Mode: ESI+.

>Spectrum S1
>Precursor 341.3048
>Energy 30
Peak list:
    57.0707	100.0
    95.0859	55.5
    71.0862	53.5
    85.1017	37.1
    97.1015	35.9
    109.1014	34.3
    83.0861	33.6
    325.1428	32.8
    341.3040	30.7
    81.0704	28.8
Likely the lipid MG 18:0 (C21H42O4, [M+H-H2O]+). Confidence 0.78. tR 13.2 min.
Peaks:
- 57.0707 C4H9+
- 71.0862 C5H11+
- 81.0704 C6H9+
- 83.0861 C6H11+
- 85.1017 C6H13+
- 95.0859 C7H11+
- 97.1015 C7H13+
- 109.1014 C8H13+
- 341.3040 C21H41O3+ (precursor)

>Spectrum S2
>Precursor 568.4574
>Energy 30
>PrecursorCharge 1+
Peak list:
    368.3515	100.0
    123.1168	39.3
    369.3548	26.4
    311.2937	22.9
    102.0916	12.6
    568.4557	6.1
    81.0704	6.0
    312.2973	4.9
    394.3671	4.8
C33H62NO6+; most likely C33H61NO6 as [M+H]+. No structure assigned. tR 13.2 min.

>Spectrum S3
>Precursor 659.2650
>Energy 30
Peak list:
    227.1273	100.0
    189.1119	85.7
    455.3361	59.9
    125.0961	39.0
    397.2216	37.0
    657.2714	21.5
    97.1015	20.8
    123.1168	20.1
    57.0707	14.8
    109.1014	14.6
Small ions: 125.0961 C8H13O+, 109.1014 C8H13+, 97.1015 C7H13+. No formula scored well. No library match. The spectrum may be mixed. tR 13.2 min.

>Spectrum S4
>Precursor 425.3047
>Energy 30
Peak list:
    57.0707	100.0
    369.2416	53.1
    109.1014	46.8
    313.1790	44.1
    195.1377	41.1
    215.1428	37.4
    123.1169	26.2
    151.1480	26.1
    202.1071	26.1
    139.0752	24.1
C28H41O3+; most likely C28H40O3 as [M+H]+. No structure assigned. Confidence 0.82. tR 13.2 min.
Peaks:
- 57.0707 C4H9+
- 109.1014 C8H13+
- 139.0752 C8H11O2+
- 151.1480 C11H19+
- 195.1377 C12H19O2+
- 215.1428 C15H19O+

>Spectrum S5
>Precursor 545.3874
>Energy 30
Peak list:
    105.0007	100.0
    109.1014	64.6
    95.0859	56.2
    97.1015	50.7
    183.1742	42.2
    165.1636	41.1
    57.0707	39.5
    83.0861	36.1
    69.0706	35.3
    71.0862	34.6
Candidate ion formulas, none certain: C30H57O6S+ (84% of fragment height). Top candidate: [M+H]+ of C30H56O6S. Under C30H57O6S+: assigned ions: 183.1742 C12H23O+, 165.1636 C12H21+, 109.1014 C8H13+, 105.0007 C3H5O2S+, 97.1015 C7H13+, 95.0859 C7H11+, 83.0861 C6H11+, 71.0862 C5H11+, 69.0706 C5H9+, 57.0707 C4H9+. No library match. tR 13.2 min.

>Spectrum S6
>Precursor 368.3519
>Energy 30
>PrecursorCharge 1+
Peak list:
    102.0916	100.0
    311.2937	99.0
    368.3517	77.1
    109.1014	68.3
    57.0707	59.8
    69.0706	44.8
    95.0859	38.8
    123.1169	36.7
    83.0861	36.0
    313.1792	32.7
Ion formula probably C23H46NO2+. Confidence 0.63. tR 13.2 min.
Peaks:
- 57.0707 C4H9+
- 69.0706 C5H9+
- 83.0861 C6H11+
- 95.0859 C7H11+
- 109.1014 C8H13+
- 368.3517 C23H46NO2+ (precursor)

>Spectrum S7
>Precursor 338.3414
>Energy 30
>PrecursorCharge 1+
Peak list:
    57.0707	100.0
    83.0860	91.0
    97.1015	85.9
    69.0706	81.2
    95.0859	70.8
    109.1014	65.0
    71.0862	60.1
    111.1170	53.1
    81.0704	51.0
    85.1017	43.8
C22H44NO+; most likely C22H43NO as [M+H]+. No structure assigned. Class: Fatty Acyls. Confidence 0.93. tR 13.2 min.
Peaks:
- 57.0707 C4H9+
- 69.0706 C5H9+
- 71.0862 C5H11+
- 81.0704 C6H9+
- 83.0860 C6H11+
- 85.1017 C6H13+
- 95.0859 C7H11+
- 97.1015 C7H13+
- 109.1014 C8H13+
- 111.1170 C8H15+

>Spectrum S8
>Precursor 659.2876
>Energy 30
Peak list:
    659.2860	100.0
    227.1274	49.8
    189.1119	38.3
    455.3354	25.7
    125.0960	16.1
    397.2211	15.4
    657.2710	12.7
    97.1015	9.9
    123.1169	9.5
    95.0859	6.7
Small ions: 125.0960 C8H13O+, 97.1015 C7H13+, 95.0859 C7H11+. No formula scored well. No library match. The spectrum may be mixed. tR 13.2 min.

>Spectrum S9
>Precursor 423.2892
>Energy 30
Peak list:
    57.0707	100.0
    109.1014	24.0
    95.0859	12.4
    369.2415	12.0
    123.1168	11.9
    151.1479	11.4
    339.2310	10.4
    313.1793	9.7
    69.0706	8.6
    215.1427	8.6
Ion formula probably C28H39O3+. Confidence 0.77. The spectrum may be mixed. tR 13.2 min.
Peaks:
- 57.0707 C4H9+
- 69.0706 C5H9+
- 95.0859 C7H11+
- 109.1014 C8H13+
- 151.1479 C11H19+
- 215.1427 C15H19O+
- 313.1793 C20H25O3+

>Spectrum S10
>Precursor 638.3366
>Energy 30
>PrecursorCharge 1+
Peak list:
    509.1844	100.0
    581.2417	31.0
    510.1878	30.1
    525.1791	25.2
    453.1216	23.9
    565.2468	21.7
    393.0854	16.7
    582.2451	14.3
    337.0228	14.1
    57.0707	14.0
Ion formula C33H54NO7P2+; adduct and structure open. Another ion of the same compound would help confirm this. tR 13.3 min.

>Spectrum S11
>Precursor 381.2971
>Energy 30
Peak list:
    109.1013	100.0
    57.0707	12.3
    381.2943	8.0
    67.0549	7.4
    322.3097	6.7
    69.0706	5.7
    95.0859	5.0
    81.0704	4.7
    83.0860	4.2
Likely the lipid MG 18:0 (C21H42O4, [M+Na]+). Another ion of the same compound would help confirm this. Confidence 0.89. tR 13.3 min.
Peaks:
- 57.0707 C4H9+
- 67.0549 C5H7+
- 69.0706 C5H9+
- 81.0704 C6H9+
- 83.0860 C6H11+
- 95.0859 C7H11+
- 109.1013 C8H13+
- 381.2943 C21H42NaO4+ (precursor)

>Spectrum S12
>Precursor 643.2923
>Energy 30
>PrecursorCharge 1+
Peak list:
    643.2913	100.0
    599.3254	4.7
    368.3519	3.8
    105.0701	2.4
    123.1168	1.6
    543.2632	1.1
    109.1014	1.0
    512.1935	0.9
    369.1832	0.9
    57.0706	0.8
C33H50NaO7P2+; most likely C33H50O7P2 as [M+Na]+. No structure assigned. Another ion of the same compound would help confirm this. Confidence 0.92. tR 13.3 min.
Peaks:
- 57.0706 C4H9+
- 105.0701 C8H9+
- 109.1014 C8H13+
- 643.2913 C33H50NaO7P2+ (precursor)

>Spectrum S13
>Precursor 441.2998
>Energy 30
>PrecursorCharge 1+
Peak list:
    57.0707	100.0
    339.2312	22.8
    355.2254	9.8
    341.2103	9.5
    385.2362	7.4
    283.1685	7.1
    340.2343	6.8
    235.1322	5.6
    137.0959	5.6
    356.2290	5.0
C28H41O4+; most likely C28H40O4 as [M+H]+. No structure assigned. Confidence 0.82. tR 13.3 min.
Peaks:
- 57.0707 C4H9+
- 137.0959 C9H13O+
- 339.2312 C23H31O2+

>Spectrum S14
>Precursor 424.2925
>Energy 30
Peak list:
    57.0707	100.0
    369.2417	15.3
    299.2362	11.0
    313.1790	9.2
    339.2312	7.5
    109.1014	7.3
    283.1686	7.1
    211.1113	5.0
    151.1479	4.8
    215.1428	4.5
Ion formula probably C28H39O3+. What was isolated is the M+1 isotope of that ion. Confidence 0.74. The spectrum may be mixed. tR 13.3 min.

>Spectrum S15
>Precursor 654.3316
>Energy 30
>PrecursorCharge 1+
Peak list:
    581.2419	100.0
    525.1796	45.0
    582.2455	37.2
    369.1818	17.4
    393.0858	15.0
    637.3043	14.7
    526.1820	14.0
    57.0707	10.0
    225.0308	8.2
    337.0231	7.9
Ion formula probably C33H54NO8P2+. The call may need more than this one scan. Confidence 0.57. tR 13.3 min.
Chance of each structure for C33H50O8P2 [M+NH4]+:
- CC(C)(C)c1ccc(OP2(=O)OCC3(CO2)COP(=O)(Oc2ccc(C(C)(C)C)cc2C(C)(C)C)OC3)c(C(C)(C)C)c1 0.30
- something else 0.70
Peaks:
- 57.0707 C4H9+
- 225.0308 C10H10O4P+
- 337.0231 C11H15O8P2+
- 393.0858 C15H23O8P2+
- 525.1796 C25H35O8P2+
- 581.2419 C29H43O8P2+ (C4H11N lost)
- 637.3043 C33H51O8P2+ (NH3 lost)

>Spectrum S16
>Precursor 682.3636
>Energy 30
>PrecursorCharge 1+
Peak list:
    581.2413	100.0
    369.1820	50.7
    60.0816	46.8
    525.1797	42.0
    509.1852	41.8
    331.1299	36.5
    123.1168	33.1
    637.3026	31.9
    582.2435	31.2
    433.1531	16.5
No formula scored well. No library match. tR 13.3 min.

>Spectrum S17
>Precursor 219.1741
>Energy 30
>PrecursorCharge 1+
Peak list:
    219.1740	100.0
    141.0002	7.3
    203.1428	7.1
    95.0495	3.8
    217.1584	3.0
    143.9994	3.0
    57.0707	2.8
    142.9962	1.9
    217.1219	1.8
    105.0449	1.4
Ion formula probably C15H23O+. tR 13.3 min.

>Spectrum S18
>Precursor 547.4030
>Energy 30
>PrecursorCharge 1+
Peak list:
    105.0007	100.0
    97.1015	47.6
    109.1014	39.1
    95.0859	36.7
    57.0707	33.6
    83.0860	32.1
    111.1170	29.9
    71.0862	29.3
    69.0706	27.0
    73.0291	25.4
Ion formula probably C30H59O6S+. Confidence 0.78. tR 13.3 min.
Peaks:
- 57.0707 C4H9+
- 69.0706 C5H9+
- 71.0862 C5H11+
- 73.0291 C3H5O2+
- 83.0860 C6H11+
- 95.0859 C7H11+
- 97.1015 C7H13+
- 105.0007 C3H5O2S+
- 109.1014 C8H13+
- 111.1170 C8H15+

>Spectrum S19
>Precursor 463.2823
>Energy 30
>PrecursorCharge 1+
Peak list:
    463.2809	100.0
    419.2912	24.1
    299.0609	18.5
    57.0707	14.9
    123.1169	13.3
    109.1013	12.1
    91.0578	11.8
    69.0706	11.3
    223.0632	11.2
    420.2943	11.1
C28H40NaO4+; most likely C28H40O4 as [M+Na]+. No structure assigned. Another ion of the same compound would help confirm this. Confidence 0.76. tR 13.4 min.
Peaks:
- 57.0707 C4H9+
- 69.0706 C5H9+
- 109.1013 C8H13+
- 463.2809 C28H40NaO4+ (precursor)

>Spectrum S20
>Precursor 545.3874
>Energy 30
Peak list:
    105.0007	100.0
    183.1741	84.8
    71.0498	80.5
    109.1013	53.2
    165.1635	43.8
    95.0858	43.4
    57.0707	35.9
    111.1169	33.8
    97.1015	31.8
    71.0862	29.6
Candidate ion formulas, none certain: C30H57O6S+ (92% of fragment height). Top candidate: [M+H]+ of C30H56O6S. Under C30H57O6S+: peaks explained: 183.1741 C12H23O+, 165.1635 C12H21+, 111.1169 C8H15+, 109.1013 C8H13+, 105.0007 C3H5O2S+, 97.1015 C7H13+, 95.0858 C7H11+, 71.0862 C5H11+, 71.0498 C4H7O+, 57.0707 C4H9+. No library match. tR 13.4 min.

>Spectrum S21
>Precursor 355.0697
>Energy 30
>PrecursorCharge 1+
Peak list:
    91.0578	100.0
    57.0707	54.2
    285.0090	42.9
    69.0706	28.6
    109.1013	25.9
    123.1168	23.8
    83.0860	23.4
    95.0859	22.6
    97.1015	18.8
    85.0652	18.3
Small ions: 109.1013 C8H13+, 97.1015 C7H13+, 95.0859 C7H11+, 85.0652 C5H9O+, 83.0860 C6H11+, 69.0706 C5H9+. No formula scored well. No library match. The spectrum may be mixed. tR 13.4 min.

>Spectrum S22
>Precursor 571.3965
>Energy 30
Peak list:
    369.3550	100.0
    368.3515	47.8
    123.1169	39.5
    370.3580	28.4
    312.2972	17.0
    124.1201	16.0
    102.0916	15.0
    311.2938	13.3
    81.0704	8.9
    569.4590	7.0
Small ions: 102.0916 C5H12NO+, 81.0704 C6H9+. No formula scored well. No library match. The spectrum may be mixed. tR 13.4 min.

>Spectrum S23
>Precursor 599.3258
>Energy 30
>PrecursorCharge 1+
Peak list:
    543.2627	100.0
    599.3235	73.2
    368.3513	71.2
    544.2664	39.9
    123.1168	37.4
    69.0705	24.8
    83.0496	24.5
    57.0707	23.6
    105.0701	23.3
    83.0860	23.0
Small ions: 105.0701 C8H9+, 83.0860 C6H11+, 83.0496 C5H7O+, 69.0705 C5H9+. No formula scored well. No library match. tR 13.4 min.

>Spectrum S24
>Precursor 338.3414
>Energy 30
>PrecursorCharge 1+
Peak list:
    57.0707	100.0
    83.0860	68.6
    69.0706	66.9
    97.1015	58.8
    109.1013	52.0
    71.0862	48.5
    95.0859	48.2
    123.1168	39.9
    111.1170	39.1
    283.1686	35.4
C22H44NO+; most likely C22H43NO as [M+H]+. No structure assigned. Class: Fatty Acyls. Confidence 0.89. tR 13.4 min.
Peaks:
- 57.0707 C4H9+
- 69.0706 C5H9+
- 71.0862 C5H11+
- 83.0860 C6H11+
- 95.0859 C7H11+
- 97.1015 C7H13+
- 109.1013 C8H13+
- 111.1170 C8H15+

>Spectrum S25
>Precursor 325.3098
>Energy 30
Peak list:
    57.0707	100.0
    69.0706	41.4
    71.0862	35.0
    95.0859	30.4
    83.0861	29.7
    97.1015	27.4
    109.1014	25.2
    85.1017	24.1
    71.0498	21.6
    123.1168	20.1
Likely the lipid FA 21:1 (C21H40O2, [M+H]+). Confidence 0.78. tR 13.4 min.
Peaks:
- 57.0707 C4H9+
- 69.0706 C5H9+
- 71.0498 C4H7O+
- 71.0862 C5H11+
- 83.0861 C6H11+
- 85.1017 C6H13+
- 95.0859 C7H11+
- 97.1015 C7H13+
- 109.1014 C8H13+

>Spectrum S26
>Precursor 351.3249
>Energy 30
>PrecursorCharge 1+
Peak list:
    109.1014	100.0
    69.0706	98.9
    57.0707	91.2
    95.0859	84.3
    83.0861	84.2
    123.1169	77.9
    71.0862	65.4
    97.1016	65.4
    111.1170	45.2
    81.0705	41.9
Ion formula probably C23H43O2+. Confidence 0.63. The spectrum may be mixed. tR 13.4 min.
Peaks:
- 57.0707 C4H9+
- 69.0706 C5H9+
- 71.0862 C5H11+
- 81.0705 C6H9+
- 83.0861 C6H11+
- 95.0859 C7H11+
- 97.1016 C7H13+
- 109.1014 C8H13+
- 111.1170 C8H15+

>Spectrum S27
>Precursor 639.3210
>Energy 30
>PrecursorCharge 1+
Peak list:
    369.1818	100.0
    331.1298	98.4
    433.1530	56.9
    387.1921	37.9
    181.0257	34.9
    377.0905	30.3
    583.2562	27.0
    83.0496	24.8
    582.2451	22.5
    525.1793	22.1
Small ions: 83.0496 C5H7O+. No formula scored well. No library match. tR 13.4 min.

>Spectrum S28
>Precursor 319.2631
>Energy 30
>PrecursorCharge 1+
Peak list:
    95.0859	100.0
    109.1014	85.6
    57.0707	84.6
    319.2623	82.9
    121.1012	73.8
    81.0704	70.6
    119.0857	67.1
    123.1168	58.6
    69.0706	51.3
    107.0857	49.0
C21H35O2+; most likely C21H34O2 as [M+H]+. No structure assigned. Confidence 0.89. tR 13.5 min.
Chance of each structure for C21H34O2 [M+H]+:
- COC(=O)C1(C)CCCC2(C)C3CCC(C(C)C)=CC3CCC12 0.15
- something else 0.85
Peaks:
- 57.0707 C4H9+
- 69.0706 C5H9+
- 81.0704 C6H9+
- 95.0859 C7H11+
- 107.0857 C8H11+
- 109.1014 C8H13+
- 119.0857 C9H11+
- 121.1012 C9H13+
- 319.2623 C21H35O2+ (precursor)

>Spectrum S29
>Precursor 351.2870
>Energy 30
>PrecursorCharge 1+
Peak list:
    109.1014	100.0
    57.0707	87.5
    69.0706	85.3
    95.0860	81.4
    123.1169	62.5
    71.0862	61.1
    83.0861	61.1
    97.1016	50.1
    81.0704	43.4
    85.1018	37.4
Small ions: 109.1014 C8H13+, 97.1016 C7H13+, 95.0860 C7H11+, 85.1018 C6H13+, 83.0861 C6H11+, 81.0704 C6H9+, 71.0862 C5H11+, 69.0706 C5H9+. No formula scored well. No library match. The spectrum may be mixed. tR 13.5 min.

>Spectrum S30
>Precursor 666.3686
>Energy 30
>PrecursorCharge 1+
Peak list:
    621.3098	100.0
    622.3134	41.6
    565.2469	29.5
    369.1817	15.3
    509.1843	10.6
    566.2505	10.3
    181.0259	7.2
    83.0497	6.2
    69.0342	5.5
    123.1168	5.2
Small ions: 83.0497 C5H7O+, 69.0342 C4H5O+. No formula scored well. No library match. tR 13.5 min.

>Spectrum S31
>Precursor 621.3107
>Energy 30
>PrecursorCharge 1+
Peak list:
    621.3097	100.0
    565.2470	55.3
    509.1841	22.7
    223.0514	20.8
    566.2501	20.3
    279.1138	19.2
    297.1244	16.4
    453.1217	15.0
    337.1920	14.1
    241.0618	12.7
Ion formula C33H51O7P2+; adduct and structure open. A better scan would help confirm this. tR 13.5 min.

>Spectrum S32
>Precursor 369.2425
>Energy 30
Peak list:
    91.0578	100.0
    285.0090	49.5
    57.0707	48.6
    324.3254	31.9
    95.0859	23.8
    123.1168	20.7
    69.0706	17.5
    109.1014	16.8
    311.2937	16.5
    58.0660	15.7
Ion formula probably C24H33O3+. The call may need more than this one scan. Much of the strong signal is not assigned to this ion. The spectrum may be mixed. tR 13.5 min.

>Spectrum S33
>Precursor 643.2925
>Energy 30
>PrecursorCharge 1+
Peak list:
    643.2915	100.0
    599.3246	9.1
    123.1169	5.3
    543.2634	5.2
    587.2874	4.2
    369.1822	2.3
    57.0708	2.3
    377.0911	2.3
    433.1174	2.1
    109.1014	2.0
Small ions: 109.1014 C8H13+. No formula scored well. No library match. tR 13.5 min.

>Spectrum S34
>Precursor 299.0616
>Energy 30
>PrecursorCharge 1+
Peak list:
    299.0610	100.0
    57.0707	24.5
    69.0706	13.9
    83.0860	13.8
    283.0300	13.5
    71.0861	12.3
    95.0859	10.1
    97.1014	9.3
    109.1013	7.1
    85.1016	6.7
Small ions: 97.1014 C7H13+, 95.0859 C7H11+, 85.1016 C6H13+, 83.0860 C6H11+, 71.0861 C5H11+, 69.0706 C5H9+. No formula scored well. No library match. tR 13.5 min.

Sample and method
Source: Cricetulus griseus
Instrument: Thermo Q Exactive Orbitrap
Study design: Lipidomics of Golgi membrane from Chinese hamster ovary cells to detect short acyl chain phosphatidylcholines. The finding suggests how short phosphatidic acid and diacylglycerol could be generated for COPI vesicle fission. Only one run is present, so there is no comparison.
Run details: material: Golgi membrane from CHO cells; extract: acidified chloroform/methanol (1:2); Golgi membrane sample; chromatography: Reversed phase; ACQUITY BEH C8 column (2.1 × 100 mm, 1.7 µm)
Study: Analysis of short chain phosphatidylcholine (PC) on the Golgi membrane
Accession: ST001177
